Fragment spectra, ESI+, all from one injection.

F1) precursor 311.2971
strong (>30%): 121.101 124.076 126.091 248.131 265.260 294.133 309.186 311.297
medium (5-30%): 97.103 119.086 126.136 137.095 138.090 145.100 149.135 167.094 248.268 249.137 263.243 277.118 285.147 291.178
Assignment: Composition C20H39O2+; not identified further. This scan alone may not settle the call. Much of the strong signal is not assigned to this ion. RT = 3.1 min

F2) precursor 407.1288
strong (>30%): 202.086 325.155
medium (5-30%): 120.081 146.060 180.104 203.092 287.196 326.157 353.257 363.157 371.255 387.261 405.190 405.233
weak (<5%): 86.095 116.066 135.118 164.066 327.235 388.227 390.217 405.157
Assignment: Ranked ion formulas (unconfirmed): C19H23N2O6S+ 0.14. RT = 3.2 min

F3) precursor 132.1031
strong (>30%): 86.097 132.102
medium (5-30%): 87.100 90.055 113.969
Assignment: Tentatively Leucine, CC(C)CC(N)C(=O)O or a related isomer (C6H13NO2, [M+H]+). RT = 3.2 min.
Possible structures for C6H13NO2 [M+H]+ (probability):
  Leucine, CC(C)CC(N)C(=O)O: 0.61
  Isoleucine, CCC(C)C(N)C(=O)O: 0.07
  something else: 0.32
Assigned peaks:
  86.097: C5H12N+ loss of CH2O2
  90.055: C3H8NO2+ loss of C3H6
  132.102: precursor

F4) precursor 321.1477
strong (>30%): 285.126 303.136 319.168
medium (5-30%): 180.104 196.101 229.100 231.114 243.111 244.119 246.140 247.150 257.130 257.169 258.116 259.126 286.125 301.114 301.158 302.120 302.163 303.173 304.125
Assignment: Ion formula probably C16H21N2O5+. RT = 3.2 min.
Possible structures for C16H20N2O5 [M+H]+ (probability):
  Cc1ncc(CO)c(Cc2nc(C)c(O)c(CO)c2CO)c1O: 0.12
  Cc1ncc(CO)c(CO)c1Oc1c(C)ncc(CO)c1CO: 0.03
  something else: 0.85
Assigned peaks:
  180.104: C10H14NO2+ loss of C6H7NO3
  229.100: C13H13N2O2+ loss of C3H8O3
  231.114: C13H15N2O2+ loss of C3H6O3
  244.119: C11H18NO5+ loss of C5H3N
  257.130: C15H17N2O2+ loss of CH2O2 + H2O
  258.116: C15H16NO3+ loss of CH5NO2
  285.126: C16H17N2O3+ loss of 2 H2O
  303.136: C16H19N2O4+ loss of H2O

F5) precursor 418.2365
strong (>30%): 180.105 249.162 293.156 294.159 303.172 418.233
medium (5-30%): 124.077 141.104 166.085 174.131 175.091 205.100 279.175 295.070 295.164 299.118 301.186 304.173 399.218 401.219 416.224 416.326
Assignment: Ion formula probably C23H28N7O+. This scan alone may not settle the call. RT = 3.2 min.
Possible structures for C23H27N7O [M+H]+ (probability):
  O=C1NCC2(CCCC2)n2c1cc1cnc(Nc3ccc(N4CCCCC4)cn3)nc12: 0.13
  something else: 0.87
Assigned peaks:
  124.077: C7H10NO+
  141.104: C7H13N2O+
  174.131: C12H16N+
  205.100: C16H13+
  293.156: C16H17N6+ loss of C7H11NO
  294.159: C18H20N3O+ loss of C5H8N4
  299.118: C20H15N2O+ loss of C3H13N5
  418.233: precursor

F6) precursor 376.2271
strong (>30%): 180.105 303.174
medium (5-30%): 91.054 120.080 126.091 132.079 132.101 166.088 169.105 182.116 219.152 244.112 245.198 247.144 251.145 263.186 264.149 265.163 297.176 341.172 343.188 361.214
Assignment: Ion formula probably C20H30N3O4+. This scan alone may not settle the call. RT = 3.2 min.
Assigned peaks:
  91.054: C7H7+
  126.091: C7H12NO+
  166.088: C9H12NO2+
  180.105: C10H14NO2+ loss of C10H16N2O2
  182.116: C5H16N3O4+ loss of C15H14
  219.152: C13H19N2O+ loss of C7H11NO3
  247.144: C14H19N2O2+ loss of C6H11NO2
  251.145: C18H19O+ loss of C2H11N3O3
  265.163: C19H21O+ loss of CH9N3O3
  303.174: C17H23N2O3+ loss of C3H7NO

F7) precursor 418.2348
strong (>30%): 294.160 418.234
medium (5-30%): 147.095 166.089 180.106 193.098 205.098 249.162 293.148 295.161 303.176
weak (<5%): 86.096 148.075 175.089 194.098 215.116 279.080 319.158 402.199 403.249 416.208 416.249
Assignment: Ion formula probably C23H28N7O+. This scan alone may not settle the call. RT = 3.2 min.
Possible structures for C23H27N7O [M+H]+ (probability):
  O=C1NCC2(CCCC2)n2c1cc1cnc(Nc3ccc(N4CCCCC4)cn3)nc12: 0.13
  something else: 0.87
Assigned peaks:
  86.096: C5H12N+
  147.095: C9H11N2+
  175.089: C10H11N2O+
  194.098: C14H12N+
  294.160: C18H20N3O+ loss of C5H8N4
  319.158: C19H19N4O+ loss of C4H9N3
  418.234: precursor

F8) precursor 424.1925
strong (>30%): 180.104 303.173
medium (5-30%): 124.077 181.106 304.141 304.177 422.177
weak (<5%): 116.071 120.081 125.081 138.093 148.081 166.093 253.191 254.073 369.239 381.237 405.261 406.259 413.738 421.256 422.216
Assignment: Ranked ion formulas (unconfirmed): C20H30N3O5S+ 0.09. RT = 3.3 min

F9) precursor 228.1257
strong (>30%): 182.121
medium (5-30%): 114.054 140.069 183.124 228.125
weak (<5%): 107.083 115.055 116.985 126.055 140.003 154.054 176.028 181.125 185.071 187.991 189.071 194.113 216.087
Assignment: C11H18NO4+; most likely C11H17NO4 as [M+H]+. No structure assigned. This scan alone may not settle the call. RT = 3.3 min.
Assigned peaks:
  114.054: C5H8NO2+ loss of C6H10O2
  126.055: C6H8NO2+ loss of C5H10O2
  182.121: C10H16NO2+ loss of CH2O2
  228.125: precursor

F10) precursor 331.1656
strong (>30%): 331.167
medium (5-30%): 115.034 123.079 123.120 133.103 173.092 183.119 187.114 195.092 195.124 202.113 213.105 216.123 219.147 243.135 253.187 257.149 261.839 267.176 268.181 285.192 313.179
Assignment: Ion formula probably C16H24N2NaO4+. This ion alone may not settle the call. RT = 3.3 min.
Assigned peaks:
  133.103: C10H13+ loss of C6H11N2NaO4
  183.119: C14H15+ loss of C2H9N2NaO4
  187.114: C13H15O+ loss of C3H9N2NaO3
  213.105: C13H13N2O+ loss of C3H11NaO3
  219.147: C11H20N2NaO+ loss of C5H4O3
  331.167: precursor

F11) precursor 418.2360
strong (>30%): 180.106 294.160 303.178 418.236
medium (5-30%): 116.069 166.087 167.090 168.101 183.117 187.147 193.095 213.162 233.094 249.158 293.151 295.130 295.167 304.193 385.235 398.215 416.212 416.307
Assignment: C23H28N7O+; most likely C23H27N7O as [M+H]+. No structure assigned. This scan alone may not settle the call. RT = 3.3 min.
Possible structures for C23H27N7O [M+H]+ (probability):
  O=C1NCC2(CCCC2)n2c1cc1cnc(Nc3ccc(N4CCCCC4)cn3)nc12: 0.13
  something else: 0.87
Assigned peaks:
  183.117: C14H15+
  293.151: C16H17N6+ loss of C7H11NO
  294.160: C18H20N3O+ loss of C5H8N4
  295.130: C15H15N6O+ loss of C8H13N
  295.167: C16H19N6+ loss of C7H9NO
  304.193: C14H22N7O+ loss of C9H6
  418.236: precursor

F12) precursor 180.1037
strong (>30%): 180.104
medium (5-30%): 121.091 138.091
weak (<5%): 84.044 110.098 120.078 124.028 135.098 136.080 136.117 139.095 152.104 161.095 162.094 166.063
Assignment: C10H14NO2+; most likely C10H13NO2 as [M+H]+. No structure assigned. RT = 3.3 min.
Possible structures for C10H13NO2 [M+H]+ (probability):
  phenacetin, CCOc1ccc(NC(C)=O)cc1: 0.10
  CC(=O)c1cc(C)n2c1CC(O)C2 (in silico): 0.03
  something else: 0.87
Assigned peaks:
  84.044: C4H6NO+ loss of C6H8O
  110.098: C7H12N+ loss of C3H2O2
  138.091: C8H12NO+ loss of C2H2O
  162.094: C10H12NO+ loss of H2O
  180.104: precursor

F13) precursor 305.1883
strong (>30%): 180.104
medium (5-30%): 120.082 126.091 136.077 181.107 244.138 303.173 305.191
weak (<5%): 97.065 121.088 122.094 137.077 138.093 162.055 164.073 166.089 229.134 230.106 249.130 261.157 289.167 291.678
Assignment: Composition C17H25N2O3+; not identified further. This scan alone may not settle the call. RT = 3.3 min.
Assigned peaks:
  120.082: C8H10N+ loss of C9H15NO3
  121.088: C5H13O3+ loss of C12H12N2
  126.091: C7H12NO+ loss of C10H13NO2
  136.077: C8H10NO+ loss of C9H15NO2
  138.093: C8H12NO+ loss of C9H13NO2
  180.104: C10H14NO2+ loss of C7H11NO
  244.138: C15H18NO2+ loss of C2H7NO
  305.191: precursor

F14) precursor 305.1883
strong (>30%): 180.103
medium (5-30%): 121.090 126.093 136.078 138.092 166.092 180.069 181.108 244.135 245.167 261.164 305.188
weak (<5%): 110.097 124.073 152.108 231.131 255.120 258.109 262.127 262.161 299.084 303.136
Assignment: Composition C17H25N2O3+; not identified further. This scan alone may not settle the call. RT = 3.3 min.
Assigned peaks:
  126.093: C7H12NO+ loss of C10H13NO2
  136.078: C8H10NO+ loss of C9H15NO2
  138.092: C8H12NO+ loss of C9H13NO2
  180.069: C9H10NO3+ loss of C8H15N
  180.103: C10H14NO2+ loss of C7H11NO
  244.135: C15H18NO2+ loss of C2H7NO
  245.167: C15H21N2O+ loss of C2H4O2
  261.164: C15H21N2O2+ loss of C2H4O
  305.188: precursor

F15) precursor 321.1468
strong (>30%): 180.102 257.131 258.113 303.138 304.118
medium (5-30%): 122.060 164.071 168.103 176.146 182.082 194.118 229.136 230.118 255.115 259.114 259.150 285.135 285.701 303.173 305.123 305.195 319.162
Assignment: Ion formula probably C16H21N2O5+. RT = 3.4 min.
Assigned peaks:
  122.060: C7H8NO+ loss of C9H13NO4
  164.071: C9H10NO2+ loss of C7H11NO3
  168.103: C9H14NO2+ loss of C7H7NO3
  176.146: C12H18N+ loss of C4H3NO5
  180.102: C10H14NO2+ loss of C6H7NO3
  182.082: C9H12NO3+ loss of C7H9NO2
  194.118: C11H16NO2+ loss of C5H5NO3
  229.136: C14H17N2O+ loss of C2H4O4
  230.118: C14H16NO2+ loss of C2H5NO3
  255.115: C15H15N2O2+ loss of CH6O3
  257.131: C15H17N2O2+ loss of CH2O2 + H2O
  258.113: C15H16NO3+ loss of CH5NO2
  303.138: C16H19N2O4+ loss of H2O
  304.118: C16H18NO5+ loss of NH3

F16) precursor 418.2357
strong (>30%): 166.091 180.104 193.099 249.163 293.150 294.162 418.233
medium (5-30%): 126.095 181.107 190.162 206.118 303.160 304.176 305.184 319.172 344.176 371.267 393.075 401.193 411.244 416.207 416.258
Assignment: Ion formula probably C20H33N3NaO5+. This ion alone may not settle the call. RT = 3.4 min.
Assigned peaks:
  180.104: C10H14NO2+
  190.162: C13H20N+
  294.162: C18H20N3O+ loss of C2H13NaO4
  305.184: C15H26N2NaO3+ loss of C5H7NO2
  418.233: precursor

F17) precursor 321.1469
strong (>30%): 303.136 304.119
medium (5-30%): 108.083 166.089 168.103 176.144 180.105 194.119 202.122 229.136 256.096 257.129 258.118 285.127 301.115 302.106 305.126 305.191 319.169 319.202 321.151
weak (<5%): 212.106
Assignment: Ion formula probably C16H21N2O5+. RT = 3.4 min.
Assigned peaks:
  108.083: C7H10N+
  166.089: C9H12NO2+ loss of C7H9NO3
  168.103: C9H14NO2+ loss of C7H7NO3
  176.144: C12H18N+ loss of C4H3NO5
  180.105: C10H14NO2+ loss of C6H7NO3
  194.119: C11H16NO2+ loss of C5H5NO3
  202.122: C13H16NO+ loss of C3H5NO4
  229.136: C14H17N2O+ loss of C2H4O4
  256.096: C15H14NO3+ loss of CH7NO2
  257.129: C15H17N2O2+ loss of CH2O2 + H2O
  285.127: C16H17N2O3+ loss of 2 H2O
  303.136: C16H19N2O4+ loss of H2O
  304.119: C16H18NO5+ loss of NH3

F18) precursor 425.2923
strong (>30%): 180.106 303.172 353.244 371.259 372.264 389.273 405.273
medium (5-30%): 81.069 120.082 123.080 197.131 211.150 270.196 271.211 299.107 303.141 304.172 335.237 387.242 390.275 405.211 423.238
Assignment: Losses from the precursor: 2 H2O to 389.273, 3 H2O to 371.259. RT = 3.4 min

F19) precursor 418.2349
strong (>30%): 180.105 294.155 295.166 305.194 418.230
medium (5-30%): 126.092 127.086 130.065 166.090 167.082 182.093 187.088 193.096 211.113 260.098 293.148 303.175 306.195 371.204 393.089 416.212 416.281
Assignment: Ion formula probably C20H33N3NaO5+. This ion alone may not settle the call. RT = 3.4 min.
Assigned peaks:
  180.105: C10H14NO2+
  187.088: C11H11N2O+
  193.096: C8H14N2NaO2+
  293.148: C13H22N2NaO4+ loss of C7H11NO
  303.175: C17H23N2O3+ loss of C3H10NNaO2
  418.230: precursor

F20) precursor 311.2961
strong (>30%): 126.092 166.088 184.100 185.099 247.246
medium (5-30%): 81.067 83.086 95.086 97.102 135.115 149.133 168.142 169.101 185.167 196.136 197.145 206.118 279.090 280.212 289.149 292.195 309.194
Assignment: Ion formula probably C20H39O2+. This scan alone may not settle the call. Much of the strong signal is not assigned to this ion. RT = 3.4 min

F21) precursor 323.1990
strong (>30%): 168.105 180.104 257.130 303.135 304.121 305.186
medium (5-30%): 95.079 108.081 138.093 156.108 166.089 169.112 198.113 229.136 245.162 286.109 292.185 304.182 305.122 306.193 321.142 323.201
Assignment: Ion formula probably C17H27N2O4+. This spectrum alone may not be enough to confirm it. RT = 3.4 min.
Assigned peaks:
  108.081: C7H10N+
  138.093: C8H12NO+ loss of C9H15NO3
  166.089: C9H12NO2+ loss of C8H15NO2
  168.105: C9H14NO2+ loss of C8H13NO2
  180.104: C10H14NO2+ loss of C7H13NO2
  198.113: C10H16NO3+ loss of C7H11NO
  229.136: C14H17N2O+ loss of C3H10O3
  257.130: C15H17N2O2+ loss of C2H10O2
  305.186: C17H25N2O3+ loss of H2O
  323.201: precursor

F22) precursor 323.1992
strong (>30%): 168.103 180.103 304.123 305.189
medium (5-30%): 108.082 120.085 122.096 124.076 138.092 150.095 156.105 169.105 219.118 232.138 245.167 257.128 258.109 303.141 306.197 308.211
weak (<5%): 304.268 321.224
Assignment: Ranked ion formulas (unconfirmed): C17H27N2O4+ 0.80. If right, neutral C17H26N2O4, [M+H]+. Assuming C17H27N2O4+: fragments: 305.189 C17H25N2O3+, 257.128 C15H17N2O2+, 245.167 C15H21N2O+, 180.103 C10H14NO2+, 168.103 C9H14NO2+, 138.092 C8H12NO+, 124.076 C7H10NO+, 122.096 C8H12N+, 108.082 C7H10N+. Losses from the precursor: H2O to 305.189. RT = 3.4 min

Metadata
Species: Mus musculus
Acquired on: maXis
Preparation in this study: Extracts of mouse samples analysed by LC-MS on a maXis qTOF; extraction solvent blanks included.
Sample: genotype: Cd8a knockout; model: MUP-uPA
Dataset: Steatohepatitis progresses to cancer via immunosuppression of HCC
Keywords: HCC, NAFLD, NASH
